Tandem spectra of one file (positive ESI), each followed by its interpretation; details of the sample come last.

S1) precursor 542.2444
intense, 20-100%	81.0704 [C6H9+] / 85.0289 [C4H5O2+] / 121.1013 [C9H13+] / 139.1116 [C9H15O+] / 169.1221 [C10H17O2+]
moderate, 5-20%	93.0702 [C7H9+] / 95.0859 [C7H11+] / 97.0287 [C5H5O2+] / 123.1170 [C9H15+] / 127.0391 [C6H7O3+] / 133.1013 [C10H13+] / 141.0180 [C6H5O4+] / 145.0494 [C6H9O4+] / 151.1115 [C10H15O+] / 163.0601 [C6H11O5+]
faint, 0-5%	79.0549 / 91.0546 / 105.0705 / 107.0858 / 109.0284 / 109.1014 / 159.0285 / 165.0911 / 321.0818 / 366.1229
Annotation?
Best ion formula, uncertain: C22H40NO14+. Retention 187 s.

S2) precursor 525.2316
intense, 20-100%	81.0704 [C6H9+] / 95.0860 [C7H11+] / 123.1170 [C9H15+] / 163.0752 [C10H11O2+] / 181.0494 [C9H9O4+] / 217.0470 [C10H10NaO4+] / 287.0373 [C9H12NaO9+] / 289.0516 / 361.0890 / 481.2405 [C23H38NaO9+ (CO2 lost)] / 507.2199 [C24H36NaO10+ (H2O lost)] / 525.2282 [precursor]
moderate, 5-20%	85.0653 [C5H9O+] / 93.0704 [C7H9+] / 107.0858 [C8H11+] / 109.1015 [C8H13+] / 111.1170 [C8H15+] / 121.1013 [C9H13+] / 135.1167 [C10H15+] / 137.1323 [C10H17+] / 149.1324 [C11H17+] / 155.1430 [C10H19O+] / 182.0531 / 243.0474 [C8H12NaO7+] / 245.0630 [C8H14NaO7+] / 291.2681 [C20H35O+] / 309.2779 / 463.2292
Best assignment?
Best ion formula, uncertain: C24H38NaO11+. This scan alone may not settle the call. Retention 218 s.

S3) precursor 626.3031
intense, 20-100%	81.0704 [C6H9+] / 93.0703 [C7H9+] / 95.0859 [C7H11+] / 105.0702 [C8H9+] / 107.0858 [C8H11+] / 109.1014 [C8H13+] / 119.0857 [C9H11+] / 121.1013 [C9H13+] / 133.1012 [C10H13+] / 147.1167 [C11H15+] / 161.1323 [C12H17+] / 203.1793 [C15H23+]
moderate, 5-20%	79.0548 [C6H7+] / 85.0290 [C4H5O2+] / 91.0547 [C7H7+] / 123.1169 [C9H15+] / 135.1168 [C10H15+] / 163.1478 [C12H19+] / 175.1481 [C13H19+]
faint, 0-5%	141.0180 / 145.1008 / 151.1109 / 159.0287 / 163.0752 / 219.1019 / 221.1894 [C15H25O+] / 287.0539 / 288.0557 [C7H14NO11+]
What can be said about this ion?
Ion C27H48NO15+, likely [M+NH4]+ of C27H44O15; structure open. Retention 217 s.

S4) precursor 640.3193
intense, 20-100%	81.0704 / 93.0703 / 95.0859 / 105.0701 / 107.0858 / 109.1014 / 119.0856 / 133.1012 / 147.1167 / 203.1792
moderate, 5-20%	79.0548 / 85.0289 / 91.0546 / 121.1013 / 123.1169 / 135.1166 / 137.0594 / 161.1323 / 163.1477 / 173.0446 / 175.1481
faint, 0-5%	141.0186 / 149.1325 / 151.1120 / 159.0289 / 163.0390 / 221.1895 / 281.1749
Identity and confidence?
Fragments with one fitting formula: 173.0446 C7H9O5+, 161.1323 C12H17+, 147.1167 C11H15+, 135.1166 C10H15+, 133.1012 C10H13+, 123.1169 C9H15+, 121.1013 C9H13+, 119.0856 C9H11+, 109.1014 C8H13+, 107.0858 C8H11+, 105.0701 C8H9+, 95.0859 C7H11+, 93.0703 C7H9+, 91.0546 C7H7+, 85.0289 C4H5O2+, 81.0704 C6H9+, 79.0548 C6H7+. Retention 234 s.

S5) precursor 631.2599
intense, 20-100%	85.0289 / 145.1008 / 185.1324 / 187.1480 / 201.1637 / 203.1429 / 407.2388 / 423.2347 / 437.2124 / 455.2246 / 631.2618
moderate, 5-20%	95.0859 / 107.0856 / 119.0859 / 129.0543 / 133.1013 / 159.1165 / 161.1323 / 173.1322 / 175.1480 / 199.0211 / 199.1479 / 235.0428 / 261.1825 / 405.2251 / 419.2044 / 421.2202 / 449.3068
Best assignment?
Fragments with one fitting formula: 173.1322 C13H17+, 161.1323 C12H17+, 159.1165 C12H15+, 133.1013 C10H13+, 129.0543 C6H9O3+, 119.0859 C9H11+, 107.0856 C8H11+, 95.0859 C7H11+, 85.0289 C4H5O2+. Retention 227 s.

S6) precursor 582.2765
intense, 20-100%	85.0288 [C4H5O2+] / 133.1011 [C10H13+] / 141.0180 [C6H5O4+] / 147.1166 [C11H15+] / 151.1115 [C10H15O+] / 167.1428 [C11H19O+] / 173.1322 [C13H17+] / 191.1427 [C13H19O+] / 209.1532 [C13H21O2+]
moderate, 5-20%	83.0496 [C5H7O+] / 95.0495 [C6H7O+] / 97.0287 [C5H5O2+] / 97.0651 [C6H9O+] / 105.0701 [C8H9+] / 107.0857 [C8H11+] / 109.0649 [C7H9O+] / 109.1013 [C8H13+] / 119.0855 [C9H11+] / 121.1012 [C9H13+] / 127.0389 [C6H7O3+] / 131.0854 [C10H11+] / 135.1166 [C10H15+] / 145.0493 [C6H9O4+] / 149.1323 [C11H17+] / 153.0907 [C9H13O2+] / 163.1478 [C12H19+] / 175.1479 [C13H19+] / 227.1636 [C13H23O3+]
Best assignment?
Ion C25H44NO14+, likely [M+NH4]+ of C25H40O14; structure open. Retention 182 s.

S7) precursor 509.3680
intense, 20-100%	81.0704 [C6H9+] / 83.0861 [C6H11+] / 85.0289 [C4H5O2+] / 95.0860 [C7H11+] / 97.1015 [C7H13+] / 107.0857 [C8H11+] / 109.1014 [C8H13+] / 111.1171 [C8H15+] / 123.1170 [C9H15+] / 125.1326 [C9H17+] / 137.1324 [C10H17+] / 149.1324 [C11H17+] / 151.1481 [C11H19+] / 163.1484 [C12H19+] / 167.1428 [C11H19O+] / 275.2728 [C20H35+] / 293.2832
moderate, 5-20%	85.0652 [C5H9O+] / 93.0705 [C7H9+] / 121.1011 [C9H13+] / 135.1170 [C10H15+] / 155.1429 [C10H19O+] / 163.0755 [C10H11O2+] / 165.1635 [C12H21+] / 177.0550 [C10H9O3+] / 177.1640 [C13H21+] / 179.1797 [C13H23+] / 195.0649 [C10H11O4+]
What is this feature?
Best ion formula, uncertain: C26H53O9+. Retention 224 s.

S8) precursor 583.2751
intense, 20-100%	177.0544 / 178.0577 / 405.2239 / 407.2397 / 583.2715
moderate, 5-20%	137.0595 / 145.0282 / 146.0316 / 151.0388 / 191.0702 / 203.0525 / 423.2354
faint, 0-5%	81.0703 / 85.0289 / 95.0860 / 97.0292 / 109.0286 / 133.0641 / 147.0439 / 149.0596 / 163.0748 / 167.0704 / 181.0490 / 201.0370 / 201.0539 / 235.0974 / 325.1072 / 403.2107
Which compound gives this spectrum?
Fragments with one fitting formula: 151.0388 C8H7O3+, 85.0289 C4H5O2+, 81.0703 C6H9+. Retention 232 s.

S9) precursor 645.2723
intense, 20-100%	469.2389 / 645.2715 [precursor]
moderate, 5-20%	95.0860 [C7H11+] / 107.0860 [C8H11+] / 109.1017 [C8H13+] / 119.0857 [C9H11+] / 133.1015 [C10H13+] / 161.1326 [C12H17+] / 199.0218 [C6H8NaO6+] / 261.1819 [C15H26NaO2+] / 419.2045 [C21H32NaO7+] / 433.2214 [C22H34NaO7+] / 435.2341 / 437.2151 [C21H34NaO8+] / 439.2308 [C21H36NaO8+] / 451.2286 / 483.2194 [C22H36NaO10+]
faint, 0-5%	81.0705 [C6H9+] / 105.0704 [C8H9+] / 121.1013 [C9H13+] / 145.1013 [C11H13+] / 147.0807 [C10H11O+] / 147.1171 [C11H15+] / 163.0759 [C10H11O2+] / 217.0320 [C6H10NaO7+] / 221.1544 [C14H21O2+] / 243.1712 / 249.0574 [C7H14NaO8+]
Identity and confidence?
Ion C28H46NaO15+, likely [M+Na]+ of C28H46O15; structure open. Retention 232 s.

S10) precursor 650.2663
intense, 20-100%	133.1012 [C10H13+] / 137.0961 [C9H13O+] / 191.1429 [C13H19O+]
moderate, 5-20%	81.0705 [C6H9+] / 85.0290 [C4H5O2+] / 95.0859 [C7H11+] / 107.0858 [C8H11+] / 119.0857 [C9H11+] / 121.1013 [C9H13+] / 127.0392 [C6H7O3+] / 135.0806 [C9H11O+] / 145.1011 [C11H13+] / 147.1168 [C11H15+] / 149.1322 [C11H17+] / 163.1481 [C12H19+] / 173.1322 [C13H17+] / 175.1482 [C13H19+] / 187.1481 [C14H19+] / 188.1518 / 201.1634 [C15H21+] / 203.1428 [C14H19O+] / 204.1464 / 209.1535 [C13H21O2+] / 650.2689 [precursor]
faint, 0-5%	105.0703 [C8H9+] / 109.1015 [C8H13+] / 159.1170 [C12H15+] / 468.3182
Best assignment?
Ion C28H44NO16+, likely [M+NH4]+ of C28H40O16; structure open. This scan alone may not settle the call. Retention 223 s.

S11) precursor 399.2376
intense, 20-100%	81.0704 [C6H9+] / 93.0703 [C7H9+] / 95.0860 [C7H11+] / 105.0701 [C8H9+] / 107.0859 [C8H11+] / 109.1014 [C8H13+] / 119.0856 [C9H11+] / 121.1012 [C9H13+] / 123.1169 [C9H15+] / 131.0857 [C10H11+] / 133.1010 [C10H13+] / 135.1167 [C10H15+] / 145.1012 [C11H13+] / 147.1165 [C11H15+] / 159.1167 [C12H15+] / 161.1324 [C12H17+] / 163.1116 [C11H15O+] / 201.1636 [C15H21+] / 219.1738 [C15H23O+]
moderate, 5-20%	79.0547 [C6H7+] / 85.0289 [C4H5O2+] / 91.0547 [C7H7+] / 97.0651 [C6H9O+] / 123.0807 [C8H11O+] / 125.0960 [C8H13O+] / 149.1324 [C11H17+] / 151.1116 [C10H15O+] / 173.1320 [C13H17+]
What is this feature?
Ion C21H35O7+, likely [M+H]+ of C21H34O7; structure open. Retention 195 s.

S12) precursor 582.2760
intense, 20-100%	133.1011 [C10H13+] / 147.1167 [C11H15+] / 173.1322 [C13H17+] / 191.1428 [C13H19O+] / 209.1534 [C13H21O2+] / 227.1638 [C13H23O3+]
moderate, 5-20%	85.0289 [C4H5O2+] / 95.0495 [C6H7O+] / 95.0859 [C7H11+] / 97.0652 [C6H9O+] / 107.0856 [C8H11+] / 109.0650 [C7H9O+] / 109.1014 [C8H13+] / 115.0757 [C6H11O2+] / 119.0854 [C9H11+] / 121.1011 [C9H13+] / 127.0393 [C6H7O3+] / 131.0855 [C10H11+] / 135.0806 [C9H11O+] / 141.0179 [C6H5O4+] / 145.0493 [C6H9O4+] / 153.0909 [C9H13O2+] / 163.1475 [C12H19+] / 167.0702 [C9H11O3+] / 175.1483 [C13H19+] / 209.0803 [C11H13O4+] / 287.0545 [C15H11O6+] / 288.0572
Which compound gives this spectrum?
Ion C25H44NO14+, likely [M+NH4]+ of C25H40O14; structure open. Retention 202 s.

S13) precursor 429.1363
intense, 20-100%	429.1362 [precursor]
moderate, 5-20%	217.0470 [C10H10NaO4+]
faint, 0-5%	85.0289 [C4H5O2+] / 127.0391 / 163.0753 [C10H11O2+] / 163.1113 / 173.0573 / 185.0425 [C6H10NaO5+] / 186.1357 / 199.0368 / 199.1079 / 203.0524 [C6H12NaO6+] / 213.1271 [C15H17O+] / 214.1306 / 231.0634 [C11H12NaO4+] / 231.1377 [C15H19O2+] / 232.1412 / 235.0565 / 249.0731 [C11H14NaO5+] / 249.1479 [C15H21O3+] / 250.1516 / 267.0839 [C11H16NaO6+] / 267.1579 / 275.0735 [C9H16NaO8+] / 411.1246 / 411.1983
Which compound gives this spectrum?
Ion C17H26NaO11+, likely [M+Na]+ of C17H26O11; structure open. This scan alone may not settle the call. Retention 197 s.

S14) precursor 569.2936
intense, 20-100%	391.2451 [C21H36NaO5+] / 569.2932 [precursor]
moderate, 5-20%	389.2300 [C21H34NaO5+] / 407.2403 [C21H36NaO6+]
faint, 0-5%	81.0706 / 83.0500 [C5H7O+] / 85.0289 [C4H5O2+] / 107.0859 [C8H11+] / 109.1018 / 111.0445 [C6H7O2+] / 121.0293 / 121.1012 [C9H13+] / 123.1174 / 137.0602 [C8H9O2+] / 137.0963 [C9H13O+] / 163.0750 [C10H11O2+] / 164.0786 / 185.0419 [C6H10NaO5+] / 187.0581 [C6H12NaO5+] / 201.0373 [C6H10NaO6+] / 203.0527 [C6H12NaO6+] / 287.0552 [C15H11O6+] / 397.1654 / 405.2257 [C21H34NaO6+] / 423.2362 [C21H36NaO7+] / 441.7523 / 510.0489
Best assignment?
Ion C27H46NaO11+, likely [M+Na]+ of C27H46O11; structure open. Retention 230 s.

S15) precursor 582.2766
intense, 20-100%	85.0289 [C4H5O2+] / 107.0858 [C8H11+] / 133.1011 [C10H13+] / 141.0180 [C6H5O4+] / 173.1323 [C13H17+] / 191.1428 [C13H19O+]
moderate, 5-20%	97.0287 [C5H5O2+] / 105.0702 [C8H9+] / 127.0390 [C6H7O3+] / 131.0855 [C10H11+] / 145.0494 [C6H9O4+] / 147.1167 [C11H15+] / 149.1323 [C11H17+]
faint, 0-5%	85.0652 / 91.0546 / 97.0651 / 119.0856 / 121.1012 [C9H13+] / 123.0805 / 135.0802 / 145.1010 [C11H13+] / 159.0285 / 163.0599 / 163.1479 / 175.1478 / 209.1536
What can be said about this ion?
Ion C25H44NO14+, likely [M+NH4]+ of C25H40O14; structure open. Retention 187 s.

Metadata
Source: Stachytarpheta cayennensis
MS platform: Q Exactive
Sample metadata: latitude and longitude as deposited: 21.62 N, 158.01 W; material: plant; extract: methanol-water (4:1); method: C18 reverse phase, positive mode, Q Exactive
Project: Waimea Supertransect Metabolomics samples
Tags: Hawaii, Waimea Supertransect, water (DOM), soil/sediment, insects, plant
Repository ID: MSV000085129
